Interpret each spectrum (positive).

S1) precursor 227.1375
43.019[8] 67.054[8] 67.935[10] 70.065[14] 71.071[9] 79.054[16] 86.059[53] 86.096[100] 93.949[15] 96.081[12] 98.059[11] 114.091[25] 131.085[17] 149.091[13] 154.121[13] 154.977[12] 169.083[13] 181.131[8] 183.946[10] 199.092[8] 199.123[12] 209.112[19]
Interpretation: Likely formula C11H18N2O3 ([M+H]+, ion C11H19N2O3+).
Peak assignments: m/z 43.019 C2H3O+; m/z 67.054 C5H7+; m/z 70.065 C4H8N+; m/z 79.054 C6H7+; m/z 86.059 C4H8NO+; m/z 86.096 C5H12N+; m/z 96.081 C6H10N+; m/z 98.059 C5H8NO+; m/z 114.091 C6H12NO+; m/z 131.085 C10H11+; m/z 149.091 C5H13N2O3+

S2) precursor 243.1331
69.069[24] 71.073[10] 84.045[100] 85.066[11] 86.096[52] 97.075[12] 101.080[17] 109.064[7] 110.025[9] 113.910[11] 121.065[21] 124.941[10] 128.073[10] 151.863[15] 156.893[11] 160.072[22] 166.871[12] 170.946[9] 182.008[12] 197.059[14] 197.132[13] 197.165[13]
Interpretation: Likely formula C11H18N2O4 ([M+H]+, ion C11H19N2O4+). Class: Carboxylic acids and derivatives.
Peak assignments: m/z 69.069 C5H9+; m/z 84.045 C4H6NO+; m/z 85.066 C5H9O+; m/z 86.096 C5H12N+; m/z 97.075 C5H9N2+; m/z 109.064 C7H9O+; m/z 121.065 C8H9O+
Possible structures for C11H18N2O4 [M+H]+ (probability): 0.15 Pyroglutamylleucine, CC(C)CC(NC(=O)C1CCC(=O)N1)C(=O)O; 0.85 not listed

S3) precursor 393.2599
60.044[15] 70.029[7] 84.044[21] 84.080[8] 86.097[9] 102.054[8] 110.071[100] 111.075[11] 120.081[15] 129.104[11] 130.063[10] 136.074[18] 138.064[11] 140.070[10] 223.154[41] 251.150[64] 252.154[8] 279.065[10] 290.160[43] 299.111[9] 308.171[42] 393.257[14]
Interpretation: Fragments with one fitting formula: 120.081 C8H10N+, 102.054 C4H8NO2+, 86.097 C5H12N+, 84.080 C5H10N+, 84.044 C4H6NO+, 70.029 C3H4NO+, 60.044 C2H6NO+. Commonly read as 120.081 (phenylalanine immonium), 84.044 (glutamate or glutamine fragment), though other structures fit. No confident formula. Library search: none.

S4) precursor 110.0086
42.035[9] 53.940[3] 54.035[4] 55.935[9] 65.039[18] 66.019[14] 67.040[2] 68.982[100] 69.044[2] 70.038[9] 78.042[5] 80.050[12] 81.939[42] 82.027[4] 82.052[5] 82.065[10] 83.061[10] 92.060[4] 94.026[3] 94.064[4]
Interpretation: Likely inorganic or metal-containing ion.

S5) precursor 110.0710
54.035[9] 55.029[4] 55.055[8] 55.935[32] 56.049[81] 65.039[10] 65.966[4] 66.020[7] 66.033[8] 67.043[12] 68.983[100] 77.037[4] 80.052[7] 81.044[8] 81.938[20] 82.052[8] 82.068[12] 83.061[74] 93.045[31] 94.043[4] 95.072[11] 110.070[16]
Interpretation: Likely formula C5H7N3 ([M+H]+, ion C5H8N3+).
Peak assignments: m/z 54.035 C3H4N+; m/z 55.029 C2H3N2+; m/z 55.055 C4H7+; m/z 56.049 C3H6N+; m/z 66.033 C4H4N+; m/z 81.044 C4H5N2+; m/z 83.061 C4H7N2+; m/z 93.045 C5H5N2+
Possible structures for C5H7N3 [M+H]+ (probability): 0.13 2-(1H-imidazol-5-yl)ethenamine, NC=Cc1cnc[nH]1; 0.05 3,4-diaminopyridine, N=c1cc[nH]cc1N; 0.82 not listed

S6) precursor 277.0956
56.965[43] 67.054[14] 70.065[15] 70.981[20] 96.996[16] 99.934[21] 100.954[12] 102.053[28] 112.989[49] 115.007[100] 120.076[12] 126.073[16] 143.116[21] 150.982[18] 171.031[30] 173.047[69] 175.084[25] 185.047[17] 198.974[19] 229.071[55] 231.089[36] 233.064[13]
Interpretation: Neutral losses: CH2O2 to 231.089. Fragments with one fitting formula: 70.065 C4H8N+, 67.054 C5H7+. Commonly read as 70.065 (proline immonium), though other structures fit. No confident formula. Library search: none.

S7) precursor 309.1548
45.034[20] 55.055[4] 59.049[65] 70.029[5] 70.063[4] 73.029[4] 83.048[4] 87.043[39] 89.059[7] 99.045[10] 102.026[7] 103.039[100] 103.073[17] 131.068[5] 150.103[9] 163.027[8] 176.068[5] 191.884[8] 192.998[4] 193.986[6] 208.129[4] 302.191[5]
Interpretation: Fragments with one fitting formula: 103.039 C4H7O3+, 99.045 C5H7O2+, 89.059 C4H9O2+, 87.043 C4H7O2+, 59.049 C3H7O+, 45.034 C2H5O+. Tentative formulas, best first: C13H25O8+ (64% of fragment height); C14H21N4O4+ (80% of fragment height). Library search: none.

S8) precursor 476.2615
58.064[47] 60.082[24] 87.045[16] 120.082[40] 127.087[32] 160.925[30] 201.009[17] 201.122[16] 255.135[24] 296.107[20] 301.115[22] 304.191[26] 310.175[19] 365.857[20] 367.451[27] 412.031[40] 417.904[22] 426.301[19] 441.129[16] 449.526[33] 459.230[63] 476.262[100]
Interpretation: Fragments with one fitting formula: 120.082 C8H10N+, 87.045 C4H7O2+, 60.082 C3H10N+, 58.064 C3H8N+. Commonly read as 120.082 (phenylalanine immonium), though other structures fit. No confident formula. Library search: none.

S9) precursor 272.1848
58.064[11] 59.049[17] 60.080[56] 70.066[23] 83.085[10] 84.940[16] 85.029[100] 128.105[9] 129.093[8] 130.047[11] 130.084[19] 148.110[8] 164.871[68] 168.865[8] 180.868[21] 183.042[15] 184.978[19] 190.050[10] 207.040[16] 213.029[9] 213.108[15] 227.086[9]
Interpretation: Likely formula C14H25NO4 ([M+H]+, ion C14H26NO4+).
Peak assignments: m/z 58.064 C3H8N+; m/z 59.049 C3H7O+; m/z 60.080 C3H10N+; m/z 70.066 C4H8N+; m/z 83.085 C6H11+; m/z 85.029 C4H5O2+

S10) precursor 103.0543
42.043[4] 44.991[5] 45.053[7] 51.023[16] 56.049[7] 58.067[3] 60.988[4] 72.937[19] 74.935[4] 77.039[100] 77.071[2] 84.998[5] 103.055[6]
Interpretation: Tentative formulas, best first: C8H7+ (36% of fragment height). Assuming C8H7+: assigned ions: 77.039 C6H5+, 51.023 C4H3+. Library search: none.

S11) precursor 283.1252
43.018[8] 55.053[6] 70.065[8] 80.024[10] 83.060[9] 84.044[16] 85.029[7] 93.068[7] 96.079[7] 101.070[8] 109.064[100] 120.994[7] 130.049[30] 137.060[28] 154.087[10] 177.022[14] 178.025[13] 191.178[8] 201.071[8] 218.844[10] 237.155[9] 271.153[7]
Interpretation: Fragments with one fitting formula: 130.049 C5H8NO3+, 101.070 C4H9N2O+, 85.029 C4H5O2+, 84.044 C4H6NO+, 70.065 C4H8N+, 43.018 C2H3O+. Commonly read as 84.044 (glutamate or glutamine fragment), though other structures fit. No confident formula. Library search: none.

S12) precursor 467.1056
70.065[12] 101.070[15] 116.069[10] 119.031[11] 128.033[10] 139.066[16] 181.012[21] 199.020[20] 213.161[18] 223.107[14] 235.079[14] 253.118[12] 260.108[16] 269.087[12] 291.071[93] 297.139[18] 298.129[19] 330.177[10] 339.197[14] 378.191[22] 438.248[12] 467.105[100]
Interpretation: Fragments with one fitting formula: 101.070 C4H9N2O+, 70.065 C4H8N+. No confident formula. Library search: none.

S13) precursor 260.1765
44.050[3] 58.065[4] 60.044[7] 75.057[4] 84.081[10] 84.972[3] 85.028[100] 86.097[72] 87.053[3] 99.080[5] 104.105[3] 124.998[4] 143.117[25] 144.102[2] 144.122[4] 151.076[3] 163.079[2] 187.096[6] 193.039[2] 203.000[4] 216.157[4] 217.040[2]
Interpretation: Fragments with one fitting formula: 86.097 C5H12N+, 84.081 C5H10N+, 60.044 C2H6NO+. Commonly read as 86.097 (leucine or isoleucine immonium), though other structures fit. No confident formula. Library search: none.

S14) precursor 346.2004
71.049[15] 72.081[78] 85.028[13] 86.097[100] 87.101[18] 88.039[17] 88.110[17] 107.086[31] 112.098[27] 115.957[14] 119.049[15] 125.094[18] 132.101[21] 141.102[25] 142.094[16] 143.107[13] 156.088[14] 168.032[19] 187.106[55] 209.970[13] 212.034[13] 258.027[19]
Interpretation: Ion formula probably C20H28NO4+.

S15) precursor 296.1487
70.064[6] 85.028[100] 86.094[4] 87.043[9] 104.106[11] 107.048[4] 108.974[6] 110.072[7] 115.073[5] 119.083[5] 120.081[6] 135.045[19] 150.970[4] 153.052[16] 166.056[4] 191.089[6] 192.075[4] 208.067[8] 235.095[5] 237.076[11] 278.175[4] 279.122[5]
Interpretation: Likely formula C15H21NO5 ([M+H]+, ion C15H22NO5+).
Peak assignments: m/z 70.064 C4H8N+; m/z 85.028 C4H5O2+; m/z 87.043 C4H7O2+; m/z 104.106 C5H14NO+; m/z 107.048 C7H7O+; m/z 120.081 C8H10N+; m/z 235.095 C13H15O4+; m/z 237.076 C12H13O5+; m/z 279.122 C15H19O5+

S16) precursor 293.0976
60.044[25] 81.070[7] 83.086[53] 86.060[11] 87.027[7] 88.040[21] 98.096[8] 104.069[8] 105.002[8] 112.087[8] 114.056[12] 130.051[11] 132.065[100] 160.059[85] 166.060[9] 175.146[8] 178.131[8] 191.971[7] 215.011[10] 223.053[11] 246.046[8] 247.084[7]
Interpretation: Likely EDTA, O=C(O)CN(CCN(CC(=O)O)CC(=O)O)CC(=O)O (C10H16N2O8, [M+H]+).
Peak assignments: m/z 60.044 C2H6NO+; m/z 81.070 C6H9+; m/z 83.086 C6H11+; m/z 86.060 C4H8NO+; m/z 88.040 C3H6NO2+; m/z 98.096 C6H12N+; m/z 104.069 C4H10NO2+; m/z 130.051 C5H8NO3+; m/z 132.065 C5H10NO3+; m/z 160.059 C6H10NO4+
Possible structures for C10H16N2O8 [M+H]+ (probability): 0.78 EDTA, O=C(O)CN(CCN(CC(=O)O)CC(=O)O)CC(=O)O; 0.04 O=CC(O)N(CCN(CC(=O)O)CC(=O)O)CC(=O)O; 0.03 O=COCN(CCN(COC=O)CC(=O)O)CC(=O)O; 0.15 not listed

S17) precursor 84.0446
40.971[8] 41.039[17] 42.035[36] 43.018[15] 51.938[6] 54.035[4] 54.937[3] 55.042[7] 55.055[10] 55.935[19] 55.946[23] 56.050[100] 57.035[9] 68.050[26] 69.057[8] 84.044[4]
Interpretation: Ion formula probably C4H6NO+. The call may need more than this one scan.
Peak assignments: m/z 41.039 C3H5+; m/z 43.018 C2H3O+; m/z 56.050 C3H6N+; m/z 84.044 precursor

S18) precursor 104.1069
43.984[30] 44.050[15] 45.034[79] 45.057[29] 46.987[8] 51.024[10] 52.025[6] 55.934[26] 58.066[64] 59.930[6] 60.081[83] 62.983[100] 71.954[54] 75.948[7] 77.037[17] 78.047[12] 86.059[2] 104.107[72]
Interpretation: Ion formula C5H14NO+; adduct and structure open.
Peak assignments: m/z 44.050 C2H6N+; m/z 45.034 C2H5O+; m/z 58.066 C3H8N+; m/z 60.081 C3H10N+; m/z 104.107 precursor

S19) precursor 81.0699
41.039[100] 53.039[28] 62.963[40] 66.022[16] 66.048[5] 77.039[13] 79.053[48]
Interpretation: Ion formula probably C6H9+.
Peak assignments: m/z 41.039 C3H5+; m/z 53.039 C4H5+

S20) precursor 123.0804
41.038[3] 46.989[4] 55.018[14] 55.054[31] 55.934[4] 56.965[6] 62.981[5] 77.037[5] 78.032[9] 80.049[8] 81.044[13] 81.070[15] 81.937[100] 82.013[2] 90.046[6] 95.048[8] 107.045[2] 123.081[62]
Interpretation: Ion formula probably C8H11O+.

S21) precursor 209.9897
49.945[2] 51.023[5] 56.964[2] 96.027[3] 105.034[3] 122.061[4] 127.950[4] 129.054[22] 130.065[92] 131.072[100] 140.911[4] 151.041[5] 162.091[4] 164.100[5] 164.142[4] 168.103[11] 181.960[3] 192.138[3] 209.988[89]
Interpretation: Tentative formulas, best first: C9H9BrN+ (41% of fragment height). If right, neutral C9H8BrN, [M+H]+. Assuming C9H9BrN+: peaks explained: 130.065 C9H8N+, 51.023 C4H3+. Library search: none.

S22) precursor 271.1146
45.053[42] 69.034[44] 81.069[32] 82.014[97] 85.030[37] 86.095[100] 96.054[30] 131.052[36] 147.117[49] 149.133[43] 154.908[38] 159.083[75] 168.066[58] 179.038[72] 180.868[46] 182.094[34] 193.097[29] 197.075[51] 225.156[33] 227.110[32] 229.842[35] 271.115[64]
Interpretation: Fragments with one fitting formula: 147.117 C11H15+, 86.095 C5H12N+, 69.034 C4H5O+. Commonly read as 86.095 (leucine or isoleucine immonium), though other structures fit. No confident formula. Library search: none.

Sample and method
Organism or sample type: Homo sapiens
Acquired on: 6545 Q-TOF LC/MS
Project: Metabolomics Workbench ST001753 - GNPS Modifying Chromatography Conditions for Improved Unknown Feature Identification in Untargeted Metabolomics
